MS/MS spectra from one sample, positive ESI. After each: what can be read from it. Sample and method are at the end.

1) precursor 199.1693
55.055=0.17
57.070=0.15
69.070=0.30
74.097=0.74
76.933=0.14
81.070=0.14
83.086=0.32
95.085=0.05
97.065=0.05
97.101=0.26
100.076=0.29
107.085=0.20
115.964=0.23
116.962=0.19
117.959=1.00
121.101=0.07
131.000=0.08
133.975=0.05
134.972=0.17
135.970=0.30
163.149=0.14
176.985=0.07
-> C12H23O2+; most likely C12H22O2 as [M+H]+. No structure assigned. Much of the strong signal is not assigned to this ion. RT = 502 s

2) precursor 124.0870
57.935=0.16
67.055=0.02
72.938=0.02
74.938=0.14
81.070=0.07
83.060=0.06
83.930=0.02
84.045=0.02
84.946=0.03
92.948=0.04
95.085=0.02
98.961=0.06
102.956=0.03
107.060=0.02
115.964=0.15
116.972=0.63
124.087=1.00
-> Likely inorganic or metal-containing ion. RT = 496 s

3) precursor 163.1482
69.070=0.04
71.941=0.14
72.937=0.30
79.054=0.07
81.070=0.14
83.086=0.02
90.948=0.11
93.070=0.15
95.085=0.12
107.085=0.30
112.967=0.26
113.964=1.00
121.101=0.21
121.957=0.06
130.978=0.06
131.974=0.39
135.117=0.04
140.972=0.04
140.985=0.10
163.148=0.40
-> Composition C12H19+; not identified further. A better scan would help confirm this. Much of the strong signal is not assigned to this ion. RT = 502 s

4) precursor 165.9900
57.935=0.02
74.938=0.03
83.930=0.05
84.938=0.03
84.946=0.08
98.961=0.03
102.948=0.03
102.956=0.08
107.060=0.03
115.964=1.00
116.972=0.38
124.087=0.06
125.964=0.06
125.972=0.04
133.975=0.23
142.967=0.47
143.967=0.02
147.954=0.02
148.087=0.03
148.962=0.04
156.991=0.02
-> Likely inorganic or metal-containing ion. RT = 504 s

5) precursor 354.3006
60.045=0.42 = C2H6NO+
67.055=0.08 = C5H7+
69.070=0.15 = C5H9+
81.070=0.13 = C6H9+
83.086=0.16 = C6H11+
95.086=0.15 = C7H11+
97.101=0.13 = C7H13+
109.101=0.12 = C8H13+
116.972=0.11
116.984=0.10
131.000=0.07
142.159=0.13 = C9H20N+
158.995=0.08
173.011=0.16
174.990=0.25
177.005=0.10
189.005=0.18
245.227=0.08 = C18H29+
263.237=0.12 = C18H31O+
280.263=0.12 = C18H34NO+
312.289=0.32 = C19H38NO2+
354.300=1.00 = precursor
-> Composition C21H40NO3+; not identified further. A better scan would help confirm this. RT = 495 s.
Chance of each structure: methyl 10-acetamido-9-hydroxyoctadecanoate, CCCCCCCCC(NC(C)=O)C(O)CCCCCCCC(=O)OC as [M+H-H2O]+: 0.14 | CCCCCCCCC1N=C(C)OC1CCCCCCCC(=O)OC as [M+H]+: 0.06 | methyl 8-[(2S,3R)-1-acetyl-3-octylaziridin-2-yl]octanoate, CCCCCCCCC1C(CCCCCCCC(=O)OC)N1C(C)=O as [M+H]+: 0.06 | CCCCCCCCC1OC(C)=NC1CCCCCCCC(=O)OC as [M+H]+: 0.05 | none of these: 0.69

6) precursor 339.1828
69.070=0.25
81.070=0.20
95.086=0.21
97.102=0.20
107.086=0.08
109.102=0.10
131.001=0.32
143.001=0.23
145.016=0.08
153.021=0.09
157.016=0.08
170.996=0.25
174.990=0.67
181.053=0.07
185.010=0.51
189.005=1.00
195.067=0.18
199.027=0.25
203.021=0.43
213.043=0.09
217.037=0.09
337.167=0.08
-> Fragments with one fitting formula: 109.102 C8H13+, 107.086 C8H11+, 97.102 C7H13+, 95.086 C7H11+, 81.070 C6H9+, 69.070 C5H9+. No confident formula. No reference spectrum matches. RT = 499 s

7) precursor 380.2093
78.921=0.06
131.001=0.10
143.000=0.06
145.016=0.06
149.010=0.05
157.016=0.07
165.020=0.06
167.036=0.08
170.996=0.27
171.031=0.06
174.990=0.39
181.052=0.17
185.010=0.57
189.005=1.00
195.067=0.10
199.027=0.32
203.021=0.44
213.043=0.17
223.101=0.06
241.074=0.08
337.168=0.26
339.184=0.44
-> Likely metal adduct ion. RT = 498 s

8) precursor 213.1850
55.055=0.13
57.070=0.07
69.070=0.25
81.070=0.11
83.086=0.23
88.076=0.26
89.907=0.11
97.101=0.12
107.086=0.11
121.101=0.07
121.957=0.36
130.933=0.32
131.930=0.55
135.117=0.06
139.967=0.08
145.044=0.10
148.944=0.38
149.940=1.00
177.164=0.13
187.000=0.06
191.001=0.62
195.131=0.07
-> Tentative composition C13H25O2+. Much of the strong signal is not assigned to this ion. RT = 502 s

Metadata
Sample origin: Mus musculus
MS platform: Q Exactive
Study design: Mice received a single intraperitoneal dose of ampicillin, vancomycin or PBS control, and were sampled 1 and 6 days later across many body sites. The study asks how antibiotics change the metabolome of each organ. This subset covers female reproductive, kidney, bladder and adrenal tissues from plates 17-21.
Sex: female
Method: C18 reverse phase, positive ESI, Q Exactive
Extract: methanol-water (1:1)
Material: kidney
Title: ABX 3D Mouse Plates 17-21
Repository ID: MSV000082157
